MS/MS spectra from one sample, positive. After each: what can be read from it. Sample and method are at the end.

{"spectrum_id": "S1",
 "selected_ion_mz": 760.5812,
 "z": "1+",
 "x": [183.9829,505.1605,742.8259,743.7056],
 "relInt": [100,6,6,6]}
Best ion formula, uncertain: C42H83NO8P+. Another ion of the same compound would help confirm this. Much of the strong signal is not assigned to this ion. It comes off at 4889 s.

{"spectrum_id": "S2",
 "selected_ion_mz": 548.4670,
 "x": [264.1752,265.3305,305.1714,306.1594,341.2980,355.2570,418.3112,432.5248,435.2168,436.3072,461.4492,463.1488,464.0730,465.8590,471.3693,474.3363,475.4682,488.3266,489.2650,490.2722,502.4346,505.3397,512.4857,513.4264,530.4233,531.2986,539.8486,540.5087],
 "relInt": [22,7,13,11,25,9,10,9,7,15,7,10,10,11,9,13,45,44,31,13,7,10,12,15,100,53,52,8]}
Best ion formula, uncertain: C34H62NO4+. A better scan would help confirm this. Much of the strong signal is not assigned to this ion. It comes off at 5096 s.

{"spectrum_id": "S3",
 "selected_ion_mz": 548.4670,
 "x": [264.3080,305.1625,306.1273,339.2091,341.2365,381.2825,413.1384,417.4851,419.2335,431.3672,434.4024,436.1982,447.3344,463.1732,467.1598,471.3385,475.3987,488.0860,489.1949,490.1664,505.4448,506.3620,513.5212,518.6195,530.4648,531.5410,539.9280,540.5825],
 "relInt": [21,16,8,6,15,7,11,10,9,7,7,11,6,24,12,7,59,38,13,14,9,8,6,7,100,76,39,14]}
Best ion formula, uncertain: C34H62NO4+. A better scan would help confirm this. Much of the strong signal is not assigned to this ion. It comes off at 5226 s.

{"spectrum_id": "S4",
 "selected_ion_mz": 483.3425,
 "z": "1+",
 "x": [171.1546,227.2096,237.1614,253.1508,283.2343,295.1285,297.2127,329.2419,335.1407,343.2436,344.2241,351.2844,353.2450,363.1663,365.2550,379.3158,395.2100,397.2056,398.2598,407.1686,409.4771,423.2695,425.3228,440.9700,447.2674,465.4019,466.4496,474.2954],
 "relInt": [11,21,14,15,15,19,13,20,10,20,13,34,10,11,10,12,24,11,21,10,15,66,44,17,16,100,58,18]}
Best ion formula, uncertain: C29H48NaO4+. Another ion of the same compound would help confirm this. It comes off at 5293 s.

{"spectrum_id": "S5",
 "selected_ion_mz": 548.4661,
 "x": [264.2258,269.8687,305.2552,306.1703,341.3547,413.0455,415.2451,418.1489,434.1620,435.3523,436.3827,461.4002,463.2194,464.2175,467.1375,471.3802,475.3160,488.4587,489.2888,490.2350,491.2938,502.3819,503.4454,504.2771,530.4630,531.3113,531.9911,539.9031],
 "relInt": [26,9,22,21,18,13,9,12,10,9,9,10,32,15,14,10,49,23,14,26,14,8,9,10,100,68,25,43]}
Best ion formula, uncertain: C34H62NO4+. It comes off at 5361 s.

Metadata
Sample origin: Mus musculus
Mass spectrometer: LTQ Orbitrap Velos
Study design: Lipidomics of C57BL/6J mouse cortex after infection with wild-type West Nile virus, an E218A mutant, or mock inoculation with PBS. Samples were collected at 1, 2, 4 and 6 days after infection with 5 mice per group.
This injection: extract: MPLEx chloroform/methanol, lipid phase; method: LC-MS/MS lipidomics, positive mode, C18 150 mm; material: brain cortex; time: 6 days; strain: C57BL/6J; treatment: mock (PBS)
Dataset: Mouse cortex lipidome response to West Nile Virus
